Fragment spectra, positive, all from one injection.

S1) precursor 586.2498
137.060	4	C8H9O2+
149.060	10	C9H9O2+
151.075	5	C9H11O2+
153.091	5	C9H13O2+
161.060	7	C10H9O2+
167.070	17	C9H11O3+
175.076	5	C11H11O2+
177.055	16	C10H9O3+
179.070	8	C10H11O3+
181.086	16	C10H13O3+
187.075	7	C12H11O2+
191.070	10	C11H11O3+
193.086	6	C11H13O3+
205.086	29	C12H13O3+
209.081	100	C11H13O4+
235.096	10	C13H15O4+
353.139	4
371.148	6
ID: [M+NH4]+ of C27H36O13; a weak lead is COc1cc(C=CCO)ccc1OC(CO)C(OC1OC(CO)C(O)C(O)C1O)c1cc(OC)c(O)c(OC)c1 or something close to it. (p = 0.52). Retention 4.0 min.
Candidates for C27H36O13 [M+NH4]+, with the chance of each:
- COc1cc(C=CCO)ccc1OC(CO)C(OC1OC(CO)C(O)C(O)C1O)c1cc(OC)c(O)c(OC)c1 (0.15)
- COc1cc(C=CCO)ccc1OC(CO)C(O)c1cc(OC)c(OC2OC(CO)C(O)C(O)C2O)c(OC)c1 (0.07)
- Guaiacylglycerol beta-sinapyl ether 7-O-glucoside, COc1cc(C(OC2OC(CO)C(O)C(O)C2O)C(CO)Oc2c(OC)cc(C=CCO)cc2OC)ccc1O (0.04)
- Citrusin B, COc1cc(C(O)C(CO)Oc2c(OC)cc(C=CCO)cc2OC)ccc1OC1OC(CO)C(O)C(O)C1O (0.03)
- none of these (0.71)

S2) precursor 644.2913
167.071	44	C9H11O3+
177.055	14	C10H9O3+
181.086	19	C10H13O3+
193.086	6	C11H13O3+
205.086	18	C12H13O3+
209.081	100	C11H13O4+
217.086	11	C13H13O3+
231.102	7	C14H15O3+
247.097	16	C14H15O4+
249.111	6
265.107	9
330.110	18	C18H18O6+•
351.123	12	C21H19O5+
371.146	8
383.149	81
385.164	13
401.159	38
420.018	6
ID: Likely formula C30H42O14 ([M+NH4]+, ion C30H46NO14+). A better scan would help confirm this. (p = 0.88). Retention 4.0 min.

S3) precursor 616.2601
167.070	85	C9H11O3+
181.086	14	C10H13O3+
193.086	10	C11H13O3+
205.086	27	C12H13O3+
209.081	15	C11H13O4+
217.086	27	C13H13O3+
219.101	8	C13H15O3+
231.102	20	C14H15O3+
247.096	20	C14H15O4+
249.112	13	C14H17O4+
330.110	33	C18H18O6+•
331.118	8	C18H19O6+
339.123	8
351.123	16
371.149	9
383.149	100
385.165	26
401.160	48
ID: Likely formula C28H38O14 ([M+NH4]+, ion C28H42NO14+). (p = 0.99). Retention 4.0 min.

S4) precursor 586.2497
137.060	14	C8H9O2+
149.060	11	C9H9O2+
151.076	7	C9H11O2+
161.060	9	C10H9O2+
167.070	22	C9H11O3+
175.075	7	C11H11O2+
177.055	18	C10H9O3+
179.070	9	C10H11O3+
181.086	18	C10H13O3+
187.075	10	C12H11O2+
191.070	11	C11H11O3+
205.086	36	C12H13O3+
209.081	100	C11H13O4+
217.086	7	C13H13O3+
235.096	11	C13H15O4+
341.138	6
353.138	9
371.149	12
ID: [M+NH4]+ of C27H36O13; a weak lead is COc1cc(C=CCO)ccc1OC(CO)C(OC1OC(CO)C(O)C(O)C1O)c1cc(OC)c(O)c(OC)c1 or something close to it. (p = 0.52). Retention 4.0 min.
Candidates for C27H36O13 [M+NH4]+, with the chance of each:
- COc1cc(C=CCO)ccc1OC(CO)C(OC1OC(CO)C(O)C(O)C1O)c1cc(OC)c(O)c(OC)c1 (0.15)
- COc1cc(C=CCO)ccc1OC(CO)C(O)c1cc(OC)c(OC2OC(CO)C(O)C(O)C2O)c(OC)c1 (0.07)
- Guaiacylglycerol beta-sinapyl ether 7-O-glucoside, COc1cc(C(OC2OC(CO)C(O)C(O)C2O)C(CO)Oc2c(OC)cc(C=CCO)cc2OC)ccc1O (0.04)
- Citrusin B, COc1cc(C(O)C(CO)Oc2c(OC)cc(C=CCO)cc2OC)ccc1OC1OC(CO)C(O)C(O)C1O (0.03)
- none of these (0.71)

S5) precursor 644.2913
134.144	5
149.060	8	C9H9O2+
167.070	18	C9H11O3+
177.055	15	C10H9O3+
181.085	15
205.086	12
209.081	100	C11H13O4+
217.086	11
231.100	7
247.094	6
255.936	5
303.084	5
330.109	7
332.137	5
333.135	7	C18H21O6+
351.123	6	C21H19O5+
383.149	26
401.160	22
ID: Likely formula C30H42O14 ([M+NH4]+, ion C30H46NO14+). A better scan would help confirm this. (p = 0.89). Retention 4.0 min.

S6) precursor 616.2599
161.060	12	C10H9O2+
167.070	73	C9H11O3+
177.055	12	C10H9O3+
181.086	25	C10H13O3+
191.070	9	C11H11O3+
193.086	20	C11H13O3+
205.086	28	C12H13O3+
209.081	86	C11H13O4+
217.086	24	C13H13O3+
231.101	14
247.096	17	C14H15O4+
249.112	9
330.110	35	C18H18O6+•
351.123	16
371.149	12
383.149	100
385.164	19
401.159	46
ID: Likely formula C28H38O14 ([M+NH4]+, ion C28H42NO14+). (p = 0.97). Retention 4.0 min.

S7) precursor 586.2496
137.060	7	C8H9O2+
149.060	9	C9H9O2+
151.075	7	C9H11O2+
153.091	5	C9H13O2+
161.060	7	C10H9O2+
167.070	23	C9H11O3+
175.076	7	C11H11O2+
177.055	17	C10H9O3+
179.070	10	C10H11O3+
181.086	16	C10H13O3+
187.075	11	C12H11O2+
191.070	12	C11H11O3+
205.086	33	C12H13O3+
209.081	100	C11H13O4+
217.086	5	C13H13O3+
235.096	11	C13H15O4+
353.138	6
371.149	9
ID: [M+NH4]+ of C27H36O13; a weak lead is COc1cc(C=CCO)ccc1OC(CO)C(OC1OC(CO)C(O)C(O)C1O)c1cc(OC)c(O)c(OC)c1 or something close to it. (p = 0.52). Retention 4.0 min.
Candidates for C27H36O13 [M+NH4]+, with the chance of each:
- COc1cc(C=CCO)ccc1OC(CO)C(OC1OC(CO)C(O)C(O)C1O)c1cc(OC)c(O)c(OC)c1 (0.15)
- COc1cc(C=CCO)ccc1OC(CO)C(O)c1cc(OC)c(OC2OC(CO)C(O)C(O)C2O)c(OC)c1 (0.07)
- Guaiacylglycerol beta-sinapyl ether 7-O-glucoside, COc1cc(C(OC2OC(CO)C(O)C(O)C2O)C(CO)Oc2c(OC)cc(C=CCO)cc2OC)ccc1O (0.04)
- Citrusin B, COc1cc(C(O)C(CO)Oc2c(OC)cc(C=CCO)cc2OC)ccc1OC1OC(CO)C(O)C(O)C1O (0.03)
- none of these (0.71)

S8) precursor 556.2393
119.049	16	C8H7O+
137.060	100	C8H9O2+
147.044	16	C9H7O2+
149.060	12	C9H9O2+
151.075	32	C9H11O2+
161.060	47	C10H9O2+
162.068	12	C10H10O2+•
163.076	11	C10H11O2+
175.075	40	C11H11O2+
179.070	55	C10H11O3+
187.075	22	C12H11O2+
193.086	16	C11H13O3+
205.086	35	C12H13O3+
235.096	10	C13H15O4+
279.103	11	C18H15O3+
309.112	25
311.127	20
341.138	15
ID: [M+NH4]+ of C26H34O12; a weak lead is COc1cc(C(OC2OC(CO)C(O)C(O)C2O)C(CO)Oc2ccc(C=CCO)cc2OC)ccc1O or something close to it. (p = 0.53). Retention 4.0 min.
Candidates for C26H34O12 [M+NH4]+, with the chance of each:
- Citrusin A, COc1cc(C=CCO)ccc1OC(CO)C(O)c1ccc(OC2OC(CO)C(O)C(O)C2O)c(OC)c1 (0.30)
- COc1ccc(C(OC2OC(CO)C(O)C(O)C2O)C(CO)Oc2ccc(C=CCO)cc2OC)cc1O (0.13)
- COc1cc(C(OC2OC(CO)C(O)C(O)C2O)C(CO)Oc2ccc(C=CCO)cc2OC)ccc1O (0.11)
- COc1cc(C(O)C(CO)Oc2ccc(C=CCOC3OC(CO)C(O)C(O)C3O)cc2OC)ccc1O (0.07)
- COc1cc(C(O)C(COC2OC(CO)C(O)C(O)C2O)Oc2ccc(C=CCO)cc2OC)ccc1O (0.07)
- none of these (0.32)

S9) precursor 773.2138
57.043	2
71.050	6	C4H7O+
85.029	15	C4H5O2+
87.980	3
99.045	3
109.953	3
139.037	3
145.050	4	C6H9O4+
166.120	3
289.355	3
303.050	100	C15H11O7+
311.056	28	C17H11O6+
345.064	4
456.814	3
465.103	38	C21H21O12+
470.903	4
ID: Likely formula C33H40O21 ([M+H]+, ion C33H41O21+). (p = 0.97). Retention 4.0 min.
Candidates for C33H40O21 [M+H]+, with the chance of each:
- CC1OC(OC2C(Oc3c(-c4ccc(O)c(O)c4)oc4cc(OC5OC(CO)C(O)C(O)C5O)cc(O)c4c3=O)OC(CO)C(O)C2O)C(O)C(O)C1O (0.08)
- CC1OC(OCC2OC(Oc3c(-c4ccc(O)cc4)oc4cc(O)c(OC5OC(CO)C(O)C(O)C5O)c(O)c4c3=O)C(O)C(O)C2O)C(O)C(O)C1O (0.04)
- CC1OC(OCC2OC(Oc3cc(O)c4c(=O)c(OC5OC(CO)C(O)C(O)C5O)c(-c5ccc(O)c(O)c5)oc4c3)C(O)C(O)C2O)C(O)C(O)C1O (0.03)
- none of these (0.85)

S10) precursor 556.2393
119.049	19	C8H7O+
137.060	100	C8H9O2+
147.044	18	C9H7O2+
149.060	13	C9H9O2+
151.075	32	C9H11O2+
161.060	42	C10H9O2+
162.068	10	C10H10O2+•
163.075	9	C10H11O2+
175.075	38	C11H11O2+
179.070	52	C10H11O3+
187.075	19	C12H11O2+
193.086	14	C11H13O3+
205.086	35	C12H13O3+
235.096	9
279.101	10	C18H15O3+
309.112	22
311.128	15
341.138	11
ID: [M+NH4]+ of C26H34O12; a weak lead is COc1cc(C(OC2OC(CO)C(O)C(O)C2O)C(CO)Oc2ccc(C=CCO)cc2OC)ccc1O or something close to it. (p = 0.53). Retention 4.0 min.
Candidates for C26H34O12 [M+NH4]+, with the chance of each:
- Citrusin A, COc1cc(C=CCO)ccc1OC(CO)C(O)c1ccc(OC2OC(CO)C(O)C(O)C2O)c(OC)c1 (0.30)
- COc1ccc(C(OC2OC(CO)C(O)C(O)C2O)C(CO)Oc2ccc(C=CCO)cc2OC)cc1O (0.13)
- COc1cc(C(OC2OC(CO)C(O)C(O)C2O)C(CO)Oc2ccc(C=CCO)cc2OC)ccc1O (0.11)
- COc1cc(C(O)C(CO)Oc2ccc(C=CCOC3OC(CO)C(O)C(O)C3O)cc2OC)ccc1O (0.07)
- COc1cc(C(O)C(COC2OC(CO)C(O)C(O)C2O)Oc2ccc(C=CCO)cc2OC)ccc1O (0.07)
- none of these (0.32)

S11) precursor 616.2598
93.034	5	C6H5O+
149.060	9	C9H9O2+
153.091	4	C9H13O2+
161.060	12	C10H9O2+
167.070	11	C9H11O3+
177.055	15	C10H9O3+
181.086	19	C10H13O3+
191.070	9	C11H11O3+
193.086	15	C11H13O3+
205.086	11	C12H13O3+
209.081	100	C11H13O4+
217.086	4	C13H13O3+
247.097	4
330.111	4
351.122	3
383.148	15
385.166	4
401.160	8
ID: [M+NH4]+ of C28H38O14; a weak lead is COc1cc(C=CCO)cc(OC)c1OC(CO)C(O)c1cc(OC)c(OC2OC(CO)C(O)C(O)C2O)c(OC)c1 or something close to it. (p = 0.52). Retention 4.1 min.
Candidates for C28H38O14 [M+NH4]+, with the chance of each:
- COc1cc(C=CCO)cc(OC)c1OC(CO)C(O)c1cc(OC)c(OC2OC(CO)C(O)C(O)C2O)c(OC)c1 (0.11)
- COc1cc(C(O)C(COC2OC(CO)C(O)C(O)C2O)Oc2c(OC)cc(C=CCO)cc2OC)cc(OC)c1O (0.09)
- COc1cc(C(O)C(CO)Oc2c(OC)cc(C=CCOC3OC(CO)C(O)C(O)C3O)cc2OC)cc(OC)c1O (0.04)
- COc1cc(C(O)C(COC2C(O)OC(CO)C(O)C2O)Oc2c(OC)cc(C=CCO)cc2OC)cc(OC)c1O (0.03)
- none of these (0.73)

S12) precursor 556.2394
119.049	21	C8H7O+
137.060	100	C8H9O2+
147.044	18	C9H7O2+
149.060	14	C9H9O2+
151.075	34	C9H11O2+
161.060	38	C10H9O2+
162.067	10
163.075	10	C10H11O2+
175.075	35	C11H11O2+
179.070	55	C10H11O3+
187.076	18	C12H11O2+
193.086	13	C11H13O3+
205.086	34	C12H13O3+
279.102	9	C18H15O3+
309.112	27
311.128	15
329.138	9	C19H21O5+
341.138	12
ID: [M+NH4]+ of C26H34O12; a weak lead is COc1cc(C(OC2OC(CO)C(O)C(O)C2O)C(CO)Oc2ccc(C=CCO)cc2OC)ccc1O or something close to it. (p = 0.53). Retention 4.1 min.
Candidates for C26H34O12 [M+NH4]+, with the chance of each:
- Citrusin A, COc1cc(C=CCO)ccc1OC(CO)C(O)c1ccc(OC2OC(CO)C(O)C(O)C2O)c(OC)c1 (0.30)
- COc1ccc(C(OC2OC(CO)C(O)C(O)C2O)C(CO)Oc2ccc(C=CCO)cc2OC)cc1O (0.13)
- COc1cc(C(OC2OC(CO)C(O)C(O)C2O)C(CO)Oc2ccc(C=CCO)cc2OC)ccc1O (0.11)
- COc1cc(C(O)C(CO)Oc2ccc(C=CCOC3OC(CO)C(O)C(O)C3O)cc2OC)ccc1O (0.07)
- COc1cc(C(O)C(COC2OC(CO)C(O)C(O)C2O)Oc2ccc(C=CCO)cc2OC)ccc1O (0.07)
- none of these (0.32)

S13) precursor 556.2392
119.049	22	C8H7O+
131.049	12	C9H7O+
137.060	100	C8H9O2+
147.044	20	C9H7O2+
149.060	11	C9H9O2+
151.075	31	C9H11O2+
161.060	44	C10H9O2+
163.075	16	C10H11O2+
175.075	41	C11H11O2+
179.070	53	C10H11O3+
187.075	22	C12H11O2+
193.086	15	C11H13O3+
205.086	32	C12H13O3+
279.101	10	C18H15O3+
309.112	25
311.128	18
329.138	9
341.138	12
ID: [M+NH4]+ of C26H34O12; a weak lead is COc1cc(C(OC2OC(CO)C(O)C(O)C2O)C(CO)Oc2ccc(C=CCO)cc2OC)ccc1O or something close to it. (p = 0.53). Retention 4.1 min.
Candidates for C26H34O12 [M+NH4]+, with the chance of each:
- Citrusin A, COc1cc(C=CCO)ccc1OC(CO)C(O)c1ccc(OC2OC(CO)C(O)C(O)C2O)c(OC)c1 (0.30)
- COc1ccc(C(OC2OC(CO)C(O)C(O)C2O)C(CO)Oc2ccc(C=CCO)cc2OC)cc1O (0.13)
- COc1cc(C(OC2OC(CO)C(O)C(O)C2O)C(CO)Oc2ccc(C=CCO)cc2OC)ccc1O (0.11)
- COc1cc(C(O)C(CO)Oc2ccc(C=CCOC3OC(CO)C(O)C(O)C3O)cc2OC)ccc1O (0.07)
- COc1cc(C(O)C(COC2OC(CO)C(O)C(O)C2O)Oc2ccc(C=CCO)cc2OC)ccc1O (0.07)
- none of these (0.32)

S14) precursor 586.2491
93.034	3
121.065	2
125.060	2
133.028	1
149.060	11	C9H9O2+
151.075	1
153.091	6	C9H13O2+
161.060	6	C10H9O2+
165.055	1
177.055	18	C10H9O3+
181.086	18	C10H13O3+
187.075	1
191.070	10	C11H11O3+
193.086	6	C11H13O3+
209.081	100	C11H13O4+
341.139	2
ID: [M+NH4]+ of C27H36O13; a weak lead is Citrusin B, COc1cc(C(O)C(CO)Oc2c(OC)cc(C=CCO)cc2OC)ccc1OC1OC(CO)C(O)C(O)C1O or something close to it. (p = 0.52). Retention 4.1 min.
Candidates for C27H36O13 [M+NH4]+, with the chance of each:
- Citrusin B, COc1cc(C(O)C(CO)Oc2c(OC)cc(C=CCO)cc2OC)ccc1OC1OC(CO)C(O)C(O)C1O (0.30)
- Guaiacylglycerol beta-sinapyl ether 7-O-glucoside, COc1cc(C(OC2OC(CO)C(O)C(O)C2O)C(CO)Oc2c(OC)cc(C=CCO)cc2OC)ccc1O (0.11)
- COc1cc(C(O)C(CO)Oc2c(OC)cc(C=CCOC3OC(CO)C(O)C(O)C3O)cc2OC)ccc1O (0.03)
- none of these (0.56)

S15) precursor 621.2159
113.021	1	C3H6NaO3+
177.055	1
185.042	2	C6H10NaO5+
201.037	6	C6H10NaO6+
203.053	15	C6H12NaO6+
205.047	3	C9H10NaO4+
215.068	1	C11H12NaO3+
232.071	22	C11H13NaO4+•
233.078	8	C11H14NaO4+
249.073	2
381.116	7	C16H22NaO9+
393.114	1
395.131	6	C17H24NaO9+
411.141	14
441.150	3
459.163	10	C22H28NaO9+ loss of C6H10O5
524.130	1
621.215	100	precursor
ID: [M+Na]+ of C28H38O14; a weak lead is COc1cc(C(O)C(COC2OC(CO)C(O)C(O)C2O)Oc2c(OC)cc(C=CCO)cc2OC)cc(OC)c1O or something close to it. (p = 0.52). Retention 4.1 min.

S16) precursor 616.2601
93.034	3
121.065	1
125.060	2
133.065	1
149.060	9	C9H9O2+
153.091	5	C9H13O2+
161.060	13	C10H9O2+
167.071	2
177.055	14	C10H9O3+
181.086	17	C10H13O3+
191.070	14	C11H11O3+
193.086	17	C11H13O3+
209.081	100	C11H13O4+
383.148	3
387.143	2
401.158	2
ID: [M+NH4]+ of C28H38O14; a weak lead is COc1cc(C=CCO)cc(OC)c1OC(CO)C(O)c1cc(OC)c(OC2OC(CO)C(O)C(O)C2O)c(OC)c1 or something close to it. (p = 0.52). Retention 4.1 min.
Candidates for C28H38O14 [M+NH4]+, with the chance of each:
- COc1cc(C=CCO)cc(OC)c1OC(CO)C(O)c1cc(OC)c(OC2OC(CO)C(O)C(O)C2O)c(OC)c1 (0.11)
- COc1cc(C(O)C(COC2OC(CO)C(O)C(O)C2O)Oc2c(OC)cc(C=CCO)cc2OC)cc(OC)c1O (0.09)
- COc1cc(C(O)C(CO)Oc2c(OC)cc(C=CCOC3OC(CO)C(O)C(O)C3O)cc2OC)cc(OC)c1O (0.04)
- COc1cc(C(O)C(COC2C(O)OC(CO)C(O)C2O)Oc2c(OC)cc(C=CCO)cc2OC)cc(OC)c1O (0.03)
- none of these (0.73)

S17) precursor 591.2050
113.021	1	C3H6NaO3+
175.036	2	C8H8NaO3+
185.042	1	C6H10NaO5+
201.037	3	C6H10NaO6+
203.053	7	C6H12NaO6+
219.063	3	C10H12NaO4+
232.071	18	C11H13NaO4+•
233.079	3	C11H14NaO4+
337.089	1	C14H18NaO8+
351.105	11	C15H20NaO8+
363.103	2
365.121	10	C16H22NaO8+
381.125	3
411.139	1
429.152	11	C21H26NaO8+ loss of C6H10O5
560.188	1
561.194	1
591.205	100	precursor
ID: [M+Na]+ of C27H36O13; a weak lead is Citrusin B, COc1cc(C(O)C(CO)Oc2c(OC)cc(C=CCO)cc2OC)ccc1OC1OC(CO)C(O)C(O)C1O or something close to it. (p = 0.59). Retention 4.1 min.
Candidates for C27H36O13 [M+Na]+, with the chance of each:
- Citrusin B, COc1cc(C(O)C(CO)Oc2c(OC)cc(C=CCO)cc2OC)ccc1OC1OC(CO)C(O)C(O)C1O (0.59)
- none of these (0.41)

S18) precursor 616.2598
93.034	3
121.065	2
125.060	2
149.060	10	C9H9O2+
153.091	5	C9H13O2+
161.060	13	C10H9O2+
167.070	1
177.055	14	C10H9O3+
181.086	16	C10H13O3+
191.070	15	C11H11O3+
193.086	19	C11H13O3+
209.081	100	C11H13O4+
383.149	1
387.143	2
ID: [M+NH4]+ of C28H38O14; a weak lead is COc1cc(C=CCO)cc(OC)c1OC(CO)C(O)c1cc(OC)c(OC2OC(CO)C(O)C(O)C2O)c(OC)c1 or something close to it. (p = 0.52). Retention 4.1 min.
Candidates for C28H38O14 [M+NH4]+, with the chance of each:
- COc1cc(C=CCO)cc(OC)c1OC(CO)C(O)c1cc(OC)c(OC2OC(CO)C(O)C(O)C2O)c(OC)c1 (0.11)
- COc1cc(C(O)C(COC2OC(CO)C(O)C(O)C2O)Oc2c(OC)cc(C=CCO)cc2OC)cc(OC)c1O (0.09)
- COc1cc(C(O)C(CO)Oc2c(OC)cc(C=CCOC3OC(CO)C(O)C(O)C3O)cc2OC)cc(OC)c1O (0.04)
- COc1cc(C(O)C(COC2C(O)OC(CO)C(O)C2O)Oc2c(OC)cc(C=CCO)cc2OC)cc(OC)c1O (0.03)
- none of these (0.73)

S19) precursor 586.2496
93.034	4	C6H5O+
121.065	3
125.060	2
149.060	11	C9H9O2+
151.075	1
153.091	6	C9H13O2+
161.060	7	C10H9O2+
165.055	1
177.055	17	C10H9O3+
179.070	1
181.086	19	C10H13O3+
191.070	11	C11H11O3+
193.086	6	C11H13O3+
209.081	100	C11H13O4+
341.138	1
ID: [M+NH4]+ of C27H36O13; a weak lead is Citrusin B, COc1cc(C(O)C(CO)Oc2c(OC)cc(C=CCO)cc2OC)ccc1OC1OC(CO)C(O)C(O)C1O or something close to it. (p = 0.52). Retention 4.1 min.
Candidates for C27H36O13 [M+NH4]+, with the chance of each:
- Citrusin B, COc1cc(C(O)C(CO)Oc2c(OC)cc(C=CCO)cc2OC)ccc1OC1OC(CO)C(O)C(O)C1O (0.30)
- Guaiacylglycerol beta-sinapyl ether 7-O-glucoside, COc1cc(C(OC2OC(CO)C(O)C(O)C2O)C(CO)Oc2c(OC)cc(C=CCO)cc2OC)ccc1O (0.11)
- COc1cc(C(O)C(CO)Oc2c(OC)cc(C=CCOC3OC(CO)C(O)C(O)C3O)cc2OC)ccc1O (0.03)
- none of these (0.56)

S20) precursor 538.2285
85.029	4
137.060	100	C8H9O2+
149.060	6	C9H9O2+
161.060	23	C10H9O2+
175.075	39	C11H11O2+
179.070	2
187.075	9	C12H11O2+
193.086	8	C11H13O3+
199.076	3
205.086	7	C12H13O3+
217.087	2
251.106	6	C17H15O2+
279.102	19	C18H15O3+
291.101	7	C19H15O3+
311.128	57	C19H19O4+
323.128	19
329.138	9	C19H21O5+
341.138	17	C20H21O5+ loss of C6H15NO6
ID: [M+NH4]+ of C26H32O11; a weak lead is COc1cc(C2Oc3c(OC)cc(C=CCO)cc3C2COC2OC(CO)C(O)C(O)C2O)ccc1O or something close to it. (p = 0.51). Retention 4.1 min.
Candidates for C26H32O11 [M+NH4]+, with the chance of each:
- Dehydrodiconiferyl alcohol 4-O-beta-D-glucopyranoside, COc1cc(C2Oc3c(OC)cc(C=CCO)cc3C2CO)ccc1OC1OC(CO)C(O)C(O)C1O (0.30)
- COc1cc(C2Oc3c(OC)cc(C=CCO)cc3C2COC2OC(CO)C(O)C(O)C2O)ccc1O (0.05)
- COc1cc(C2Oc3c(OC)cc(C=CCOC4OC(CO)C(O)C(O)C4O)cc3C2CO)ccc1O (0.05)
- none of these (0.60)

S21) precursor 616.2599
93.034	3
121.065	2
125.060	2
149.060	9	C9H9O2+
153.091	4	C9H13O2+
161.060	13	C10H9O2+
167.070	2
177.055	15	C10H9O3+
181.086	17	C10H13O3+
191.070	15	C11H11O3+
193.086	18	C11H13O3+
209.081	100	C11H13O4+
369.132	1
383.150	2
387.143	2
ID: [M+NH4]+ of C28H38O14; a weak lead is COc1cc(C=CCO)cc(OC)c1OC(CO)C(O)c1cc(OC)c(OC2OC(CO)C(O)C(O)C2O)c(OC)c1 or something close to it. (p = 0.52). Retention 4.1 min.
Candidates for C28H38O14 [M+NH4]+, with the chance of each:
- COc1cc(C=CCO)cc(OC)c1OC(CO)C(O)c1cc(OC)c(OC2OC(CO)C(O)C(O)C2O)c(OC)c1 (0.11)
- COc1cc(C(O)C(COC2OC(CO)C(O)C(O)C2O)Oc2c(OC)cc(C=CCO)cc2OC)cc(OC)c1O (0.09)
- COc1cc(C(O)C(CO)Oc2c(OC)cc(C=CCOC3OC(CO)C(O)C(O)C3O)cc2OC)cc(OC)c1O (0.04)
- COc1cc(C(O)C(COC2C(O)OC(CO)C(O)C2O)Oc2c(OC)cc(C=CCO)cc2OC)cc(OC)c1O (0.03)
- none of these (0.73)

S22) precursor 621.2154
113.021	1
185.042	1	C6H10NaO5+
201.037	5	C6H10NaO6+
203.052	8	C6H12NaO6+
205.047	4	C9H10NaO4+
231.063	1
232.071	20	C11H13NaO4+•
233.079	6	C11H14NaO4+
249.073	3
367.099	1
381.115	11	C16H22NaO9+
393.117	2	C17H22NaO9+
395.130	8
411.140	10
441.151	1
459.163	14	C22H28NaO9+ loss of C6H10O5
591.202	1
621.215	100	precursor
ID: [M+Na]+ of C28H38O14; a weak lead is COc1cc(C(O)C(COC2OC(CO)C(O)C(O)C2O)Oc2c(OC)cc(C=CCO)cc2OC)cc(OC)c1O or something close to it. (p = 0.52). Retention 4.1 min.

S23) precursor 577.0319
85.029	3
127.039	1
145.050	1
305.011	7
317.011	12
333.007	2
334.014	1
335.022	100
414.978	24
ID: Best ion formula, uncertain: C21H21O15S2+. (p = 0.57). Retention 4.2 min.

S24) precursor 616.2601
93.034	3
121.065	2
125.060	2
149.060	11	C9H9O2+
153.091	5	C9H13O2+
161.060	10	C10H9O2+
167.070	2
177.055	15	C10H9O3+
181.086	16	C10H13O3+
191.070	12	C11H11O3+
193.086	14	C11H13O3+
209.081	100	C11H13O4+
369.135	1
383.149	2
387.142	2
ID: [M+NH4]+ of C28H38O14; a weak lead is COc1cc(C=CCO)cc(OC)c1OC(CO)C(O)c1cc(OC)c(OC2OC(CO)C(O)C(O)C2O)c(OC)c1 or something close to it. (p = 0.52). Retention 4.2 min.
Candidates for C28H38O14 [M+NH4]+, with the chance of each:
- COc1cc(C=CCO)cc(OC)c1OC(CO)C(O)c1cc(OC)c(OC2OC(CO)C(O)C(O)C2O)c(OC)c1 (0.11)
- COc1cc(C(O)C(COC2OC(CO)C(O)C(O)C2O)Oc2c(OC)cc(C=CCO)cc2OC)cc(OC)c1O (0.09)
- COc1cc(C(O)C(CO)Oc2c(OC)cc(C=CCOC3OC(CO)C(O)C(O)C3O)cc2OC)cc(OC)c1O (0.04)
- COc1cc(C(O)C(COC2C(O)OC(CO)C(O)C2O)Oc2c(OC)cc(C=CCO)cc2OC)cc(OC)c1O (0.03)
- none of these (0.73)

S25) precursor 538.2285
85.029	3
137.060	100	C8H9O2+
149.060	6	C9H9O2+
161.060	22	C10H9O2+
175.075	40	C11H11O2+
179.070	2
187.075	9	C12H11O2+
193.086	7	C11H13O3+
199.074	2
205.086	8	C12H13O3+
217.086	2
251.107	5	C17H15O2+
279.101	18	C18H15O3+
291.102	7	C19H15O3+
311.128	54	C19H19O4+
323.128	19
329.138	10	C19H21O5+
341.138	15	C20H21O5+ loss of C6H15NO6
ID: [M+NH4]+ of C26H32O11; a weak lead is COc1cc(C2Oc3c(OC)cc(C=CCO)cc3C2COC2OC(CO)C(O)C(O)C2O)ccc1O or something close to it. (p = 0.51). Retention 4.2 min.
Candidates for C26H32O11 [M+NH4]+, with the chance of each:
- Dehydrodiconiferyl alcohol 4-O-beta-D-glucopyranoside, COc1cc(C2Oc3c(OC)cc(C=CCO)cc3C2CO)ccc1OC1OC(CO)C(O)C(O)C1O (0.30)
- COc1cc(C2Oc3c(OC)cc(C=CCO)cc3C2COC2OC(CO)C(O)C(O)C2O)ccc1O (0.05)
- COc1cc(C2Oc3c(OC)cc(C=CCOC4OC(CO)C(O)C(O)C4O)cc3C2CO)ccc1O (0.05)
- none of these (0.60)

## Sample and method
Source: Schoenoplectus pungens
Instrument: Orbitrap Fusion
Sample: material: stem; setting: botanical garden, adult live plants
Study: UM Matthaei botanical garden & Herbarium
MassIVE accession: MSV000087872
